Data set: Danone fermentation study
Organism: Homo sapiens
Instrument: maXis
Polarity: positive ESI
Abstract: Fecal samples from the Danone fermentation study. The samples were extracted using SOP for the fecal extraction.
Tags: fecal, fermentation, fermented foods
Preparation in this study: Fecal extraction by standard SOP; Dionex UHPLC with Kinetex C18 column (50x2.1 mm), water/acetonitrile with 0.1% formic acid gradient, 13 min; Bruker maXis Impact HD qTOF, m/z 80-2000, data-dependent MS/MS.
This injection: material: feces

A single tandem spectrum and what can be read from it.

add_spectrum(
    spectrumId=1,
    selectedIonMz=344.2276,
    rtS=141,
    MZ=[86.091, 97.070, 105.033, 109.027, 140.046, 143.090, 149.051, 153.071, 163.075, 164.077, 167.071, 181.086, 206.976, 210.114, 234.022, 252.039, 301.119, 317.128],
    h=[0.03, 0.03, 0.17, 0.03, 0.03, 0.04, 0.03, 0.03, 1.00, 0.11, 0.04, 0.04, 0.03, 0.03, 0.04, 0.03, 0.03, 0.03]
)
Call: Likely heptaethylene glycol, OCCOCCOCCOCCOCCOCCOCCO (C14H30O8, [M+NH4]+). A better scan would help confirm this.
Fragment ions: 163.075: C10H11O2+ | 105.033: C7H5O+
Chance of each structure for C14H30O8 [M+NH4]+: heptaethylene glycol, OCCOCCOCCOCCOCCOCCOCCO, p=0.90 | not listed, p=0.10
